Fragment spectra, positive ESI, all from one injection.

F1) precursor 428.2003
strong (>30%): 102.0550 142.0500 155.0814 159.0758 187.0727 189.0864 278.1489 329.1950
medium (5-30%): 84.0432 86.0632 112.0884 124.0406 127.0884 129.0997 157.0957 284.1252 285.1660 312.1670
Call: Low-mass fragments fit 159.0758 C6H11N2O3+, 142.0500 C6H8NO3+, 102.0550 C4H8NO2+. No confident formula. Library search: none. Observed at 71 s.

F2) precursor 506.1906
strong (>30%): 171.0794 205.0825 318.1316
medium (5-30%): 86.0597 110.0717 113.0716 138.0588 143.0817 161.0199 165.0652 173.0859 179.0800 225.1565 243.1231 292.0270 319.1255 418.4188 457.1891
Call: Low-mass fragments fit 113.0716 C5H9N2O+, 86.0597 C4H8NO+. No confident formula. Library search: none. Observed at 83 s.

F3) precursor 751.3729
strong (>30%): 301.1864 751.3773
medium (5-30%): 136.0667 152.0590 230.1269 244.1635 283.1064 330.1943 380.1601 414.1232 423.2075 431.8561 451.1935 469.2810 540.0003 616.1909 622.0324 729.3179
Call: No confident formula. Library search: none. Observed at 101 s.

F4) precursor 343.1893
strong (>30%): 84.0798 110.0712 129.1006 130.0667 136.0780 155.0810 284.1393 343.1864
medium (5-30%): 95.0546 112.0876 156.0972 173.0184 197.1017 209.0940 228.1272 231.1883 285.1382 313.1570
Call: Low-mass fragments fit 84.0798 C5H10N+. Often a marker: 84.0798 (lysine or pipecolate immonium); isomers are possible. No confident formula. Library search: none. Observed at 132 s.

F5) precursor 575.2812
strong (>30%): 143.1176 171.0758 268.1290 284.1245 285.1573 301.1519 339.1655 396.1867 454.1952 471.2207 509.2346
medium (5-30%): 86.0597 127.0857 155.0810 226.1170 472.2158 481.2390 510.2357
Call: Tentative composition C25H40N6NaO8+. Another ion of the same compound would help confirm this. Observed at 139 s.
Peak formulas, by exact mass: 472.2158 C21H31N5NaO6+ (loss of C4H9NO2); 268.1290 C12H18N3O4+; 226.1170 C8H17N3NaO3+; 171.0758 C7H11N2O3+; 155.0810 C7H11N2O2+; 143.1176 C7H15N2O+; 127.0857 C6H11N2O+; 86.0597 C4H8NO+

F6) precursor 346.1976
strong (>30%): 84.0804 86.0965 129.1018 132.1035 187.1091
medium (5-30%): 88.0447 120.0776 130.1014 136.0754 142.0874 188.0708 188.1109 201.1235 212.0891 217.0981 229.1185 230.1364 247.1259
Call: Ion C15H28N3O6+, likely [M+H]+ of C15H27N3O6; structure open. Observed at 145 s.
Peak formulas, by exact mass: 229.1185 C10H17N2O4+ (loss of C5H11NO2); 217.0981 C12H13N2O2+ (loss of C3H15NO4); 201.1235 C9H17N2O3+ (loss of C6H11NO3); 188.0708 C11H10NO2+ (loss of C4H18N2O4); 136.0754 C8H10NO+; 129.1018 C6H13N2O+; 120.0776 C3H10N3O2+; 86.0965 C5H12N+; 84.0804 C5H10N+
Candidates for C15H27N3O6 [M+H]+, with the chance of each: Leu-Asp-Val, CC(C)CC(N)C(=O)NC(CC(=O)O)C(=O)NC(C(=O)O)C(C)C (0.07); Val-Asp-Leu, CC(C)CC(NC(=O)C(CC(=O)O)NC(=O)C(N)C(C)C)C(=O)O (0.05); not listed (0.88)

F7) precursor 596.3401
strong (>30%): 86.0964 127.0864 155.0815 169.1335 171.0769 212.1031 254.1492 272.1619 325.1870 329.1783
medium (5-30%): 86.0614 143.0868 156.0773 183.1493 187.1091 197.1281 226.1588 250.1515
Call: Tentative composition C27H46N7O8+. Observed at 147 s.
Peak formulas, by exact mass: 329.1783 C9H25N6O7+; 254.1492 C12H20N3O3+; 250.1515 C8H20N5O4+; 226.1588 C16H20N+; 212.1031 C9H14N3O3+; 197.1281 C10H17N2O2+; 183.1493 C10H19N2O+; 171.0769 C7H11N2O3+; 169.1335 C9H17N2O+; 156.0773 C6H10N3O2+; 155.0815 C7H11N2O2+; 127.0864 C6H11N2O+; 86.0964 C5H12N+

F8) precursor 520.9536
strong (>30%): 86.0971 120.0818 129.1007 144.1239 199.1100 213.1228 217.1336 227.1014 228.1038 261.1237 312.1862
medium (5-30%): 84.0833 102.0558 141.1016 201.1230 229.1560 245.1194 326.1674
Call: Low-mass fragments fit 144.1239 C5H14N5+, 102.0558 C4H8NO2+, 86.0971 C5H12N+. Often a marker: 86.0971 (leucine or isoleucine immonium); isomers are possible. No confident formula. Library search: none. Observed at 153 s.

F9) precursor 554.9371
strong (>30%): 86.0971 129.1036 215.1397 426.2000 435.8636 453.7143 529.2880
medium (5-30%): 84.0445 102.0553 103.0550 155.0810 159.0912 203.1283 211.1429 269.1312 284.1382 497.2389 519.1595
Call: Low-mass fragments fit 159.0912 C10H11N2+, 103.0550 C8H7+, 102.0553 C4H8NO2+, 86.0971 C5H12N+, 84.0445 C4H6NO+. Often a marker: 159.0912 (tryptophan immonium), 86.0971 (leucine or isoleucine immonium), 84.0445 (glutamate or glutamine fragment); isomers are possible. No confident formula. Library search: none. Observed at 155 s.

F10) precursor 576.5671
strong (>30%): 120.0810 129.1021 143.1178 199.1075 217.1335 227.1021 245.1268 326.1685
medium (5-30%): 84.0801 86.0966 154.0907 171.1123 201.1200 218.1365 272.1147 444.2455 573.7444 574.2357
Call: Low-mass fragments fit 120.0810 C8H10N+, 86.0966 C5H12N+, 84.0801 C5H10N+. Often a marker: 120.0810 (phenylalanine immonium), 86.0966 (leucine or isoleucine immonium), 84.0801 (lysine or pipecolate immonium); isomers are possible. No confident formula. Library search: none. Observed at 156 s.

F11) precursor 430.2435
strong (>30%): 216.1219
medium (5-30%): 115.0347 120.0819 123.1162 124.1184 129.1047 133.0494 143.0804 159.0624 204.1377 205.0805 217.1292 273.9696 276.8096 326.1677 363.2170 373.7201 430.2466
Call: Tentative composition C21H36NO8+. This scan alone may not settle the call. Observed at 166 s.

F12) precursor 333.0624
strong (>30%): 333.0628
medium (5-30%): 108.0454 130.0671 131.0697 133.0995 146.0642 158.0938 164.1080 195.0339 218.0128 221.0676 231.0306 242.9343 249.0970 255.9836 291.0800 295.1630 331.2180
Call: Composition C12H14N4NaO4S+; not identified further. Another ion of the same compound would help confirm this. Observed at 202 s.

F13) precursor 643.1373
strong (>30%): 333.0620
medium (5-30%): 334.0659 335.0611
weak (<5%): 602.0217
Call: Tentative composition C24H28N8NaO8S2+. Observed at 203 s.

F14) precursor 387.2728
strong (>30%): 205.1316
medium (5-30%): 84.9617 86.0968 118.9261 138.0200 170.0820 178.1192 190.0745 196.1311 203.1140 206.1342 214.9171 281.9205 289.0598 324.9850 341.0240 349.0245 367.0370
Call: Composition C20H36N4NaO2+; not identified further. This scan alone may not settle the call. Observed at 204 s.
Peak formulas, by exact mass: 205.1316 C10H18N2NaO+ (loss of C10H18N2O); 196.1311 C9H19NNaO2+ (loss of C11H17N3); 86.0968 C5H12N+

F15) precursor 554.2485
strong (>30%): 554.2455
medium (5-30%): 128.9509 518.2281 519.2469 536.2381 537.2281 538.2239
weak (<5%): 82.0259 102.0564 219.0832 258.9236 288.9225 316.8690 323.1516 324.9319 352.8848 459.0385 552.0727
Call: Losses from the precursor: H2O to 536.2381, 2 H2O to 518.2281. No confident formula. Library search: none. Observed at 234 s.

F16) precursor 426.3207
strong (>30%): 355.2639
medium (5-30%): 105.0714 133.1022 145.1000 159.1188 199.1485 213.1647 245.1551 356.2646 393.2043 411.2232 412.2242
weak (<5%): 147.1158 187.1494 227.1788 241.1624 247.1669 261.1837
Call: Likely cholic acid, CC(CCC(=O)O)C1CCC2C3C(O)CC4CC(O)CCC4(C)C3CC(O)C12C or a close isomer (C24H40O5, [M+NH4]+). Class: Steroids and steroid derivatives. Another ion of the same compound would help confirm this. Observed at 293 s.
Peak formulas, by exact mass: 355.2639 C24H35O2+ (loss of H9NO3); 227.1788 C17H23+ (loss of C7H21NO5); 213.1647 C16H21+; 199.1485 C15H19+

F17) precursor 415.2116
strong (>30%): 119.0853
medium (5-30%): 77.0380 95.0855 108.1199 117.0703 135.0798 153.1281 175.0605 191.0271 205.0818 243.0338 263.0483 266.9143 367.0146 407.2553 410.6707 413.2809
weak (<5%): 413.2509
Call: Ion C24H31O6+, likely [M+H]+ of C24H30O6; structure open. Observed at 326 s.
Peak formulas, by exact mass: 175.0605 C7H11O5+; 153.1281 C10H17O+; 135.0798 C9H11O+; 119.0853 C9H11+; 117.0703 C9H9+; 95.0855 C7H11+; 77.0380 C6H5+
Candidates, with the chance of each: Dimethyldibenzylidene sorbitol, Cc1ccc(C2OC3COC(c4ccc(C)c(C)c4)OC3C(C(O)CO)O2)cc1C as [M+H]+ (0.15); CCc1ccc(C2OC3COC(c4ccc(CC)cc4)OC3C(C(O)CO)O2)cc1 as [M+H]+ (0.13); Schizandrin, COc1cc2c(c(OC)c1OC)-c1c(cc(OC)c(OC)c1OC)CC(C)(O)C(C)C2 as [M+H-H2O]+ (0.10); not listed (0.62)

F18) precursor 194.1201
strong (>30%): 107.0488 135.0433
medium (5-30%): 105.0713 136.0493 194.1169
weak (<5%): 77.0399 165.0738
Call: Tentative composition C11H16NO2+. Observed at 336 s.
Peak formulas, by exact mass: 194.1169 precursor; 135.0433 C8H7O2+ (loss of C3H9N); 107.0488 C7H7O+ (loss of C4H9NO)

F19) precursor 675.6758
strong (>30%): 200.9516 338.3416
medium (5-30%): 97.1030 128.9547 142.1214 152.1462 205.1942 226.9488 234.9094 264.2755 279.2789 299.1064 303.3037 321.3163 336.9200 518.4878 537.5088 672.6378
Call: Tentative composition C44H87N2O2+. Another ion of the same compound would help confirm this. Much of the strong signal is not assigned to this ion. Observed at 390 s.

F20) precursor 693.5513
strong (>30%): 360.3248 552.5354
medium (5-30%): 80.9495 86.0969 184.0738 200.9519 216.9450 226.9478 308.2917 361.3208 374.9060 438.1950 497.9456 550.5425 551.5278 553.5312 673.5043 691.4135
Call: Tentative composition C37H78N2O7P+. Class: Organic phosphoric acids and derivatives. This scan alone may not settle the call. Observed at 391 s.
Peak formulas, by exact mass: 553.5312 C34H69N2O3+ (loss of C3H9O4P); 552.5354 C35H70NO3+ (loss of C2H8NO4P); 360.3248 C24H42NO+; 184.0738 C5H15NO4P+; 86.0969 C5H12N+

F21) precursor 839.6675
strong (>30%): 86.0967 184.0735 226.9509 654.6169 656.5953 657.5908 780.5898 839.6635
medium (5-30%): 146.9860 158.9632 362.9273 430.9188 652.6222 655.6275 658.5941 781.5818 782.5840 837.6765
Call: A weak lead: SM 41:1;O3, C46H93N2O7P, [M+Na]+. Observed at 394 s.
Peak formulas, by exact mass: 839.6635 precursor; 781.5818 C42H83N2NaO7P+ (loss of C4H10); 780.5898 C43H84NNaO7P+ (loss of C3H9N); 652.6222 C41H82NO4+ (loss of C5H11NNaO3P); 86.0967 C5H12N+

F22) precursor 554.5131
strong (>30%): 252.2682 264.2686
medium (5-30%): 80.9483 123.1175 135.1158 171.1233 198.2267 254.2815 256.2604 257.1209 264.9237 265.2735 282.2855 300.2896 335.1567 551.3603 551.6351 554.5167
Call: Likely the lipid Cer 34:1;O3 (C34H67NO4, [M+H]+). Observed at 404 s.
Peak formulas, by exact mass: 554.5167 precursor; 300.2896 C18H38NO2+; 264.2686 C18H34N+; 252.2682 C17H34N+; 123.1175 C9H15+

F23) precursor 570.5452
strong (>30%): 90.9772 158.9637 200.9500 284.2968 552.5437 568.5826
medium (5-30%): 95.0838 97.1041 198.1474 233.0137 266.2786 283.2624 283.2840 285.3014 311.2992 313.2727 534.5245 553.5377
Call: Tentative composition C35H72NO4+. Observed at 420 s.

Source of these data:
Acquired on: maXis
Method: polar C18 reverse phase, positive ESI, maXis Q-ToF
Run type: medium control
Strain: Prevotella denticola F0289, Oral Taxon 291
Extract: methanol
Medium: fecal culture medium with bile salts
Time: 72 h anaerobic incubation
Title: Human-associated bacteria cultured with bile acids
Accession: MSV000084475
